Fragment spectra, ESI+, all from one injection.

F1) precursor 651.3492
70.065   100 C4H8N+
84.044   31 C4H6NO+
84.081   25 C5H10N+
86.096   47 C5H12N+
120.081   45 C8H10N+
186.091   24 C12H12NO+
231.113   24 C13H15N2O2+
263.139   42 C14H19N2O3+
276.134   21 C14H18N3O3+
389.218   32 C20H29N4O4+
Assignment: Likely formula C34H46N6O7 ([M+H]+, ion C34H47N6O7+). It comes off at 147 s.

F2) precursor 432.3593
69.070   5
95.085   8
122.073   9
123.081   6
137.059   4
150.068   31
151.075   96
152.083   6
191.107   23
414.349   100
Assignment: Losses from the precursor: H2O to 414.349. Formula candidates: C26H46N3O2+ (score 0.67, explains 100%). The first would be C26H45N3O2 as [M+H]+. Assuming C26H46N3O2+: assigned ions: 414.349 C26H44N3O+, 191.107 C12H15O2+, 151.075 C9H11O2+, 137.059 C8H9O2+, 123.081 C8H11O+, 95.085 C7H11+, 69.070 C5H9+. It comes off at 205 s.

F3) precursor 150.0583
56.050   100 C3H6N+ (C2H6O2S lost)
61.011   51 C2H5S+ (C3H7NO2 lost)
102.055   23 C4H8NO2+ (CH4S lost)
104.053   76 C4H10NS+ (CH2O2 lost)
105.070   41
105.963   32
122.019   46
132.004   21
133.032   53 C5H9O2S+ (NH3 lost)
150.056   16
Assignment: Likely Methionine, CSCCC(N)C(=O)O (C5H11NO2S, [M+H]+). It comes off at 98 s.
Possible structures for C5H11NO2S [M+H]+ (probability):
- Methionine, CSCCC(N)C(=O)O 0.89
- other 0.11

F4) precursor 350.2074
70.065   21 C4H8N+
72.081   7 C4H10N+
86.096   88 C5H12N+
110.071   4 C5H8N3+
120.081   100 C8H10N+
157.134   42 C8H17N2O+
166.086   10 C9H12NO2+
185.129   18 C9H17N2O2+
191.118   30 C11H15N2O+
219.113   12 C12H15N2O2+
Assignment: Tentatively Ala-Phe-Ile, CCC(C)C(NC(=O)C(Cc1ccccc1)NC(=O)C(C)N)C(=O)O or a related isomer (C18H27N3O4, [M+H]+). It comes off at 140 s.
Possible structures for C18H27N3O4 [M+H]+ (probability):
- Ala-Phe-Leu, CC(C)CC(NC(=O)C(Cc1ccccc1)NC(=O)C(C)N)C(=O)O 0.16
- Ala-Phe-Ile, CCC(C)C(NC(=O)C(Cc1ccccc1)NC(=O)C(C)N)C(=O)O 0.12
- other 0.72

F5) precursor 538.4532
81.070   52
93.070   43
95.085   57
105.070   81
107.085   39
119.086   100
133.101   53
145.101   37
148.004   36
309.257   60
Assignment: Fragments with one fitting formula: 145.101 C11H13+, 133.101 C10H13+, 119.086 C9H11+, 107.085 C8H11+, 105.070 C8H9+, 95.085 C7H11+, 93.070 C7H9+, 81.070 C6H9+. It comes off at 325 s.

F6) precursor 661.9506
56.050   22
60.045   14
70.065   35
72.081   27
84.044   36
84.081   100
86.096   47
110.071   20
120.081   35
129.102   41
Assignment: Fragments with one fitting formula: 129.102 C6H13N2O+, 120.081 C8H10N+, 110.071 C5H8N3+, 86.096 C5H12N+, 84.081 C5H10N+, 84.044 C4H6NO+, 72.081 C4H10N+, 70.065 C4H8N+, 60.045 C2H6NO+, 56.050 C3H6N+. Often a marker: 120.081 (phenylalanine immonium), 110.071 (histidine immonium), 86.096 (leucine or isoleucine immonium); isomers are possible. It comes off at 366 s.

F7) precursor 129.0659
56.050   5 C3H6N+ (C2H3NO2 lost)
58.066   1
72.044   2
83.060   13 C4H7N2+ (CH2O2 lost)
83.068   4
84.044   100 C4H6NO+ (CH3NO lost)
84.081   15
86.060   2
101.071   2
129.066   15 C5H9N2O2+ (precursor)
Assignment: Likely Glutamine, NC(=O)CCC(N)C(=O)O or a close isomer (C5H10N2O3, [M+H-H2O]+). It comes off at 356 s.
Possible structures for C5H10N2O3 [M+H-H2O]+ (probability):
- Glutamine, NC(=O)CCC(N)C(=O)O 0.45
- other 0.55

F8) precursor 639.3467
70.065   94 C4H8N+
86.096   73 C5H12N+
120.081   41 C8H10N+
123.053   27 C4H8N2NaO+
236.137   21 C10H19N3NaO2+
282.143   26 C11H21N3NaO4+
349.221   35
395.226   42
492.279   43 C22H39N5NaO6+
639.347   100 C31H48N6NaO7+ (precursor)
Assignment: Likely formula C31H48N6O7 ([M+Na]+, ion C31H48N6NaO7+). This ion alone may not settle the call. It comes off at 147 s.

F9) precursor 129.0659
55.018   3
55.055   3
56.050   7 C3H6N+ (C2H3NO2 lost)
58.065   3
83.060   25 C4H7N2+ (CH2O2 lost)
83.068   7
84.044   100 C4H6NO+ (CH3NO lost)
84.081   28
101.071   4
129.066   20 C5H9N2O2+ (precursor)
Assignment: Likely Glutamine, NC(=O)CCC(N)C(=O)O or a close isomer (C5H10N2O3, [M+H-H2O]+). It comes off at 116 s.
Possible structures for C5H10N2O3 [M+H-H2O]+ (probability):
- Glutamine, NC(=O)CCC(N)C(=O)O 0.48
- other 0.52

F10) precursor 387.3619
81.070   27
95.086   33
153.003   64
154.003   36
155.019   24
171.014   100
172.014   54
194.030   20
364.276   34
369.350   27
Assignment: Tentative composition C27H47O+. Much of the strong signal is not assigned to this ion. It comes off at 202 s.

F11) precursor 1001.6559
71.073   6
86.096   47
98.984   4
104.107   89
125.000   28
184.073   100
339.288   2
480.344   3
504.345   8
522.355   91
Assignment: Fragments with one fitting formula: 104.107 C5H14NO+, 86.096 C5H12N+. Often a marker: 104.107 (choline); isomers are possible. It comes off at 179 s.

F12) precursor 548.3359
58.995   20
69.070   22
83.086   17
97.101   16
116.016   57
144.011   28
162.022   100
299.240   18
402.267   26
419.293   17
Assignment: Tentative composition C25H47N4O9+. What was isolated is the M+1 isotope of that ion. It comes off at 169 s.

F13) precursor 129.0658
55.055   4
56.050   7 C3H6N+ (C2H3NO2 lost)
58.065   3
72.044   3
83.060   25 C4H7N2+ (CH2O2 lost)
83.068   6
84.044   100 C4H6NO+ (CH3NO lost)
84.081   30
101.071   3
129.066   20 C5H9N2O2+ (precursor)
Assignment: Likely Glutamine, NC(=O)CCC(N)C(=O)O or a close isomer (C5H10N2O3, [M+H-H2O]+). It comes off at 71 s.
Possible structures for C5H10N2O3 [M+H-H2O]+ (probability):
- Glutamine, NC(=O)CCC(N)C(=O)O 0.48
- other 0.52

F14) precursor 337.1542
81.070   13 C6H9+
105.070   9 C8H9+
117.033   18 C8H5O+
145.028   49 C9H5O2+
159.117   13 C12H15+
177.055   100 C10H9O3+
183.117   11 C14H15+
209.133   50 C16H17+
227.143   20 C16H19O+
319.242   32
Assignment: [M+H]+ of C20H20N2O3; best candidate, uncertain: COc1cc(C=CC(=O)NCCc2c[nH]c3ccccc23)ccc1O. It comes off at 158 s.
Possible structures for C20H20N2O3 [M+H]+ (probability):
- COc1cc(C=CC(=O)NCCc2c[nH]c3ccccc23)ccc1O 0.55
- other 0.45

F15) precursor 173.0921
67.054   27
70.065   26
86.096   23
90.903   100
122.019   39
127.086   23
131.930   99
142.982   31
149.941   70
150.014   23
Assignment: Tentative composition C7H13N2O3+. This ion alone may not settle the call. Much of the strong signal is not assigned to this ion. It comes off at 54 s.

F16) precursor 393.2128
70.065   31 C4H8N+
72.081   11 C4H10N+
86.096   100 C5H12N+
120.081   77 C8H10N+
143.118   13 C7H15N2O+
155.118   8 C8H15N2O+
200.139   30 C9H18N3O2+
223.108   15 C11H15N2O3+
228.134   13 C10H18N3O3+
234.123   9 C12H16N3O2+
Assignment: Tentatively Asn-Ile-Phe, CCC(C)C(NC(=O)C(N)CC(N)=O)C(=O)NC(Cc1ccccc1)C(=O)O or a related isomer (C19H28N4O5, [M+H]+). Likely class: Polypeptides. It comes off at 139 s.
Possible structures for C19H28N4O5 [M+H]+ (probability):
- Asn-Ile-Phe, CCC(C)C(NC(=O)C(N)CC(N)=O)C(=O)NC(Cc1ccccc1)C(=O)O 0.09
- Asn-Leu-Phe, CC(C)CC(NC(=O)C(N)CC(N)=O)C(=O)NC(Cc1ccccc1)C(=O)O 0.08
- other 0.83

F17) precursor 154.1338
70.065   40 C4H8N+ (C4H8N2 lost)
72.081   57 C4H10N+ (C4H6N2 lost)
73.076   16 C3H9N2+ (C5H7N lost)
86.096   17 C5H12N+ (C3H4N2 lost)
97.076   30 C5H9N2+ (C3H7N lost)
98.071   32 C4H8N3+ (C4H8 lost)
109.076   18 C6H9N2+ (C2H7N lost)
112.087   37 C5H10N3+ (C3H6 lost)
114.103   100 C5H12N3+ (C3H4 lost)
138.102   28 C7H12N3+ (CH4 lost)
Assignment: Likely formula C8H15N3 ([M+H]+, ion C8H16N3+). It comes off at 289 s.

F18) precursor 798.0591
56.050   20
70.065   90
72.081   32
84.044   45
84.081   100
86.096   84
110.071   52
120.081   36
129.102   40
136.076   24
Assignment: Fragments with one fitting formula: 136.076 C8H10NO+, 129.102 C6H13N2O+, 120.081 C8H10N+, 110.071 C5H8N3+, 86.096 C5H12N+, 84.081 C5H10N+, 84.044 C4H6NO+, 72.081 C4H10N+, 70.065 C4H8N+, 56.050 C3H6N+. Often a marker: 136.076 (tyrosine immonium), 120.081 (phenylalanine immonium), 110.071 (histidine immonium); isomers are possible. It comes off at 365 s.

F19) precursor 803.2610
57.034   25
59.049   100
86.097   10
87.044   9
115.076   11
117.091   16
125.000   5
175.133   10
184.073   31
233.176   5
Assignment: Fragments with one fitting formula: 117.091 C6H13O2+, 115.076 C6H11O2+, 87.044 C4H7O2+, 86.097 C5H12N+, 59.049 C3H7O+, 57.034 C3H5O+. It comes off at 303 s.

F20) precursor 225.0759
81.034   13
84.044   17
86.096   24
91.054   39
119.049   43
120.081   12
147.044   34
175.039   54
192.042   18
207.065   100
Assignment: Losses from the precursor: H2O to 207.065. Fragments with one fitting formula: 120.081 C8H10N+, 91.054 C7H7+, 84.044 C4H6NO+, 81.034 C5H5O+. Often a marker: 91.054 (benzyl or tropylium), 84.044 (glutamate or glutamine fragment); isomers are possible. It comes off at 142 s.

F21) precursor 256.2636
55.055   9 C4H7+
57.070   12 C4H9+
70.065   10 C4H8N+
71.086   7 C5H11+
72.081   10 C4H10N+
86.097   9 C5H12N+
88.076   13 C4H10NO+
102.092   8 C5H12NO+
211.144   7
256.264   100 C16H34NO+ (precursor)
Assignment: Likely formula C16H33NO ([M+H]+, ion C16H34NO+). It comes off at 50 s.
Possible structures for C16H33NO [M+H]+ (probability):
- Palmitamide, CCCCCCCCCCCCCCCC(N)=O 0.48
- other 0.52

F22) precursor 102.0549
56.050   100 C3H6N+ (CH2O2 lost)
57.070   25
58.065   33 C3H8N+ (CO2 lost)
59.061   30
60.045   32 C2H6NO+ (C2H2O lost)
60.064   27
72.081   27
74.096   30
85.028   90 C4H5O2+ (NH3 lost)
102.055   28 C4H8NO2+ (precursor)
Assignment: Likely formula C4H7NO2 ([M+H]+, ion C4H8NO2+). It comes off at 264 s.

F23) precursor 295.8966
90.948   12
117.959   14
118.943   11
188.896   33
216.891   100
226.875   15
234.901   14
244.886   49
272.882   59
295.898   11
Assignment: Likely inorganic or metal-containing ion. It comes off at 382 s.

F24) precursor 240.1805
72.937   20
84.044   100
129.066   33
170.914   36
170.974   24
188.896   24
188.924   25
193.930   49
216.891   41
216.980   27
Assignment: Unknown. It comes off at 414 s.

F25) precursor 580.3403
58.995   21 C2H3S+
76.022   100 C2H6NS+
81.070   95 C6H9+
95.085   35 C7H11+
116.016   25 C4H6NOS+
121.101   19 C9H13+
162.022   53 C5H8NO3S+
179.048   94
233.059   22
308.091   41
Assignment: Tentative composition C30H50N3O6S+. It comes off at 174 s.

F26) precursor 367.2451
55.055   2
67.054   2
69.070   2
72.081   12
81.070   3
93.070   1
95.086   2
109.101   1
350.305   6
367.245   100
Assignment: The ion is C19H36NaO5+. This ion alone may not settle the call. It comes off at 166 s.

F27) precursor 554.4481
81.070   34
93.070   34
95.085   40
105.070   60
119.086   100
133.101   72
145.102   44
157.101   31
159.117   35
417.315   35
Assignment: Fragments with one fitting formula: 159.117 C12H15+, 157.101 C12H13+, 145.102 C11H13+, 133.101 C10H13+, 119.086 C9H11+, 105.070 C8H9+, 95.085 C7H11+, 93.070 C7H9+, 81.070 C6H9+. It comes off at 256 s.

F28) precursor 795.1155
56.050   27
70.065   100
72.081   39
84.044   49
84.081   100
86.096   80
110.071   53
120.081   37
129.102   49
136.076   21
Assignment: Fragments with one fitting formula: 136.076 C8H10NO+, 129.102 C6H13N2O+, 120.081 C8H10N+, 110.071 C5H8N3+, 86.096 C5H12N+, 84.081 C5H10N+, 84.044 C4H6NO+, 72.081 C4H10N+, 70.065 C4H8N+, 56.050 C3H6N+. Often a marker: 136.076 (tyrosine immonium), 120.081 (phenylalanine immonium), 110.071 (histidine immonium); isomers are possible. It comes off at 366 s.

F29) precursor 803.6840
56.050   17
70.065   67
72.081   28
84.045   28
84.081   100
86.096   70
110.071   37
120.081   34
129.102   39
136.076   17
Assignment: Fragments with one fitting formula: 136.076 C8H10NO+, 129.102 C6H13N2O+, 120.081 C8H10N+, 110.071 C5H8N3+, 86.096 C5H12N+, 84.081 C5H10N+, 84.045 C4H6NO+, 72.081 C4H10N+, 70.065 C4H8N+, 56.050 C3H6N+. Often a marker: 136.076 (tyrosine immonium), 120.081 (phenylalanine immonium), 110.071 (histidine immonium); isomers are possible. It comes off at 373 s.

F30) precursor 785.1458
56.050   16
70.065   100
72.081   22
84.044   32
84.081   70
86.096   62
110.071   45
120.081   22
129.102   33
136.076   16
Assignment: Fragments with one fitting formula: 136.076 C8H10NO+, 129.102 C6H13N2O+, 120.081 C8H10N+, 110.071 C5H8N3+, 86.096 C5H12N+, 84.081 C5H10N+, 84.044 C4H6NO+, 72.081 C4H10N+, 70.065 C4H8N+, 56.050 C3H6N+. Often a marker: 136.076 (tyrosine immonium), 120.081 (phenylalanine immonium), 110.071 (histidine immonium); isomers are possible. It comes off at 370 s.

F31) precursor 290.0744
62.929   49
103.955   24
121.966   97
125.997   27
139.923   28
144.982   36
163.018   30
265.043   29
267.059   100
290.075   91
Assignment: No annotation. It comes off at 332 s.

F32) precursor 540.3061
72.081   26 C4H10N+
81.070   6 C6H9+
86.096   100 C5H12N+
104.107   94 C5H14NO+
118.086   20 C5H12NO2+
132.102   67 C6H14NO2+
146.982   14 C2H5NaO4P+
184.073   6
481.233   34 C23H39NaO7P+ (C3H9N lost)
540.307   17 C26H48NNaO7P+ (precursor)
Assignment: Tentatively the lipid LPC 18:3 (C26H48NO7P, [M+Na]+). It comes off at 171 s.

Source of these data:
Source: Mus musculus
Mass spectrometer: Q Exactive
Study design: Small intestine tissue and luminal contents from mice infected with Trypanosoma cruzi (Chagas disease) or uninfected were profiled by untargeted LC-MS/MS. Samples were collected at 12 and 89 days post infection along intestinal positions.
Sample: method: C8 reverse phase, positive mode, Q Exactive ddMS2; treatment: uninfected control; material: small intestine contents; time: 12 days post infection
Dataset: Mice GIMap Small-Intestine Positive
